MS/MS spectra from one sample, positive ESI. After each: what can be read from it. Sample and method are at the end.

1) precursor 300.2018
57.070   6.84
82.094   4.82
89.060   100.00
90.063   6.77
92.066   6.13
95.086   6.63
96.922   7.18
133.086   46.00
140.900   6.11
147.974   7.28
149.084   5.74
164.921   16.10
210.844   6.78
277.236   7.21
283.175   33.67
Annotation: [M+NH4]+ of C12H26O7; best candidate, uncertain: Hexaethylene glycol, OCCOCCOCCOCCOCCOCCO. Likely class: Organooxygen compounds. Estimated probability 0.65. Retention time: 168 s.
Annotated peaks: m/z 283.175 C12H27O7+ (loss of NH3); m/z 133.086 C6H13O3+; m/z 95.086 C7H11+; m/z 89.060 C4H9O2+; m/z 57.070 C4H9+
Possible structures for C12H26O7 [M+NH4]+ (probability): Hexaethylene glycol, OCCOCCOCCOCCOCCOCCO, p=0.65; none of these, p=0.35

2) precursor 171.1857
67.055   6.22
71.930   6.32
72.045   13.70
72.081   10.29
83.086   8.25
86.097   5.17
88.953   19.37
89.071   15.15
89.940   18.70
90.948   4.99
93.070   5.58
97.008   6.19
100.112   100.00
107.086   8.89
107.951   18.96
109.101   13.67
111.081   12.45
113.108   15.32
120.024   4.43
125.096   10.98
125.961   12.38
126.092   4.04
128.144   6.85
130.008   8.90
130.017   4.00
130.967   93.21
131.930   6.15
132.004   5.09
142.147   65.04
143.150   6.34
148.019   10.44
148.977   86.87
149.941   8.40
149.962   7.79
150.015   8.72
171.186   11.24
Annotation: Composition C10H23N2+; not identified further. A better scan would help confirm this. Some main peaks are unassigned, so the spectrum may be mixed. Retention time: 169 s.

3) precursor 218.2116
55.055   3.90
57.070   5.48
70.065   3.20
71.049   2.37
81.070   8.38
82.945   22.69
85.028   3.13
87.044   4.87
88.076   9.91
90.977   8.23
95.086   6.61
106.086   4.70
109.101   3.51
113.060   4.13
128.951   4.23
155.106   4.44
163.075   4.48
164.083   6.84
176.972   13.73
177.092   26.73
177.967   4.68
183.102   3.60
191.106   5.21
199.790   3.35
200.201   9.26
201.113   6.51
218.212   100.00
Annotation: Composition C12H28NO2+; not identified further. Retention time: 173 s.

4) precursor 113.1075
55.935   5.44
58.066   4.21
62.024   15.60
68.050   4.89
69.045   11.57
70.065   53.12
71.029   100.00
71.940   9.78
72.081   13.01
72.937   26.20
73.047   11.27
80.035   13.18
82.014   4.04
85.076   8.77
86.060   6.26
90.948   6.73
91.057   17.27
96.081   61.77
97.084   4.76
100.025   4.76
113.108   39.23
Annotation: Ion C6H13N2+, likely [M+H]+ of C6H12N2; structure open. Retention time: 172 s.

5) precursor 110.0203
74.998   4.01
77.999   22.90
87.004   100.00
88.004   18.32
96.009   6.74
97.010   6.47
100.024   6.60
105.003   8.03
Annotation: Probably not a sample metabolite as such: magnesium adduct ion, MgC2H4N3O+. Estimated probability 0.91. Retention time: 172 s.

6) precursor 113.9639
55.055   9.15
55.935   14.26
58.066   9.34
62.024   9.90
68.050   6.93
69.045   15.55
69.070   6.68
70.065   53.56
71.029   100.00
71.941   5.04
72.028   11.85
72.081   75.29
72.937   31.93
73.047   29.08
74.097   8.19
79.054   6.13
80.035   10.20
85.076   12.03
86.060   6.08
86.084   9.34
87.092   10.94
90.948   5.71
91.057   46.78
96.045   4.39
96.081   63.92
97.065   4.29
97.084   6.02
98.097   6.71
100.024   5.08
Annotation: Probably not a sample metabolite as such: iron adduct ion, FeC2H4NO+. A better scan would help confirm this. Estimated probability 0.95. Retention time: 169 s.

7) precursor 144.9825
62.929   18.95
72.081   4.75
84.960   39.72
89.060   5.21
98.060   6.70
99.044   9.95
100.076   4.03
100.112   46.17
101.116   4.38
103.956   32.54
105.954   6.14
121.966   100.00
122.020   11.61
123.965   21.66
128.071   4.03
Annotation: Reads as inorganic or metal-containing ion. A better scan would help confirm this. Estimated probability 0.78. Retention time: 167 s.

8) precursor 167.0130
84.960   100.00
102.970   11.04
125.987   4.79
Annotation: Reads as inorganic or metal-containing ion. Estimated probability 0.80. Retention time: 173 s.

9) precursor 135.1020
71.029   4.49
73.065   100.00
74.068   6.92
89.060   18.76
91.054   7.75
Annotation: Best ion formula, uncertain: C6H15O3+. This spectrum alone may not be enough to confirm it. Estimated probability 0.55. Retention time: 172 s.
Annotated peaks: m/z 89.060 C4H9O2+ (loss of C2H6O); m/z 73.065 C4H9O+ (loss of C2H6O2)
Possible structures for C6H14O3 [M+H]+ (probability): 2-(2-Ethoxyethoxy)ethanol, CCOCCOCCO, p=0.44; none of these, p=0.56

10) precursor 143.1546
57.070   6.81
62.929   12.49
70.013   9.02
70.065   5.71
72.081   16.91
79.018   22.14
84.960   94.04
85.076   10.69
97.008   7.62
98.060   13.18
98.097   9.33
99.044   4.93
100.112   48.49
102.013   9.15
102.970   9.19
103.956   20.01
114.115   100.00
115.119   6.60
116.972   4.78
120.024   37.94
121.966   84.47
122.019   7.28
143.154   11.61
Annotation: Ion C8H19N2+, likely [M+H]+ of C8H18N2; structure open. Some main peaks are unassigned, so the spectrum may be mixed. Retention time: 170 s.

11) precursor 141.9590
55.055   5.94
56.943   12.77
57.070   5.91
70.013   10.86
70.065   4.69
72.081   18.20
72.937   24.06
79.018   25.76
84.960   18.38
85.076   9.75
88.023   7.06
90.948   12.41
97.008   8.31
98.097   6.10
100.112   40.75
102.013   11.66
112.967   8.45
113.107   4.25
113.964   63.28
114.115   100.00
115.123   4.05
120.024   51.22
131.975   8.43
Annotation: Probably not a sample metabolite as such: iron adduct ion, FeC3H4NO2+. Estimated probability 0.97. Retention time: 168 s.

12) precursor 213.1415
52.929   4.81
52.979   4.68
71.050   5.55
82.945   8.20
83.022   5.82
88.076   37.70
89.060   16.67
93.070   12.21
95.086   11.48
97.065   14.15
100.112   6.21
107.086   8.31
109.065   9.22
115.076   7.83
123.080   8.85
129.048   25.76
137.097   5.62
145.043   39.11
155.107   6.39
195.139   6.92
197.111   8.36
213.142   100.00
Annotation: Fragments with one fitting formula: 107.086 C8H11+, 100.112 C6H14N+, 95.086 C7H11+, 93.070 C7H9+. Retention time: 166 s.

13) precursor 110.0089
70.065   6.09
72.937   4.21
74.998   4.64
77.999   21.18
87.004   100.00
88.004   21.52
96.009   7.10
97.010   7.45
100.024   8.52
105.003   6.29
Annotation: Probably not a sample metabolite as such: magnesium adduct ion, MgC3H4NO2+. Estimated probability 0.94. Retention time: 174 s.

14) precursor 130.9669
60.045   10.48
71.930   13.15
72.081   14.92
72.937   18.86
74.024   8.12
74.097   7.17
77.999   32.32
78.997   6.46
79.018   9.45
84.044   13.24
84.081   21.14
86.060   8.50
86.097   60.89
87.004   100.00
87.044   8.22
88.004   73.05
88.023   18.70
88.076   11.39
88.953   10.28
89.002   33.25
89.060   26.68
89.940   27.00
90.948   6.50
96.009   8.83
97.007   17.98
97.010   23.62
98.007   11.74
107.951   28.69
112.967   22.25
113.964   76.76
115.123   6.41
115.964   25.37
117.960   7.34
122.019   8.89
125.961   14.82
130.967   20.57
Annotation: No confident match or formula. Retention time: 170 s.

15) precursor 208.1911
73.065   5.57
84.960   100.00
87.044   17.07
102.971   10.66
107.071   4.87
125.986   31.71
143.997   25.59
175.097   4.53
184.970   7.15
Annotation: Reads as inorganic or metal-containing ion. A better scan would help confirm this. Estimated probability 0.78. Retention time: 173 s.

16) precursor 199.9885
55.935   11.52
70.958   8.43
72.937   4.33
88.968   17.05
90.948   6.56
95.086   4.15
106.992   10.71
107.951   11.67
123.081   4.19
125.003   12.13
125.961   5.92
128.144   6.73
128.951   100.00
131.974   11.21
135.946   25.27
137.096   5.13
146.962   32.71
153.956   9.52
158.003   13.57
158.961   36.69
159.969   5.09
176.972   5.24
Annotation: Reads as inorganic or metal-containing ion. Estimated probability 0.80. Retention time: 176 s.

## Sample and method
Acquired on: Q Exactive
Study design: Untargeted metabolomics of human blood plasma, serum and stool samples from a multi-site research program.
Run details: run type: blank
Study: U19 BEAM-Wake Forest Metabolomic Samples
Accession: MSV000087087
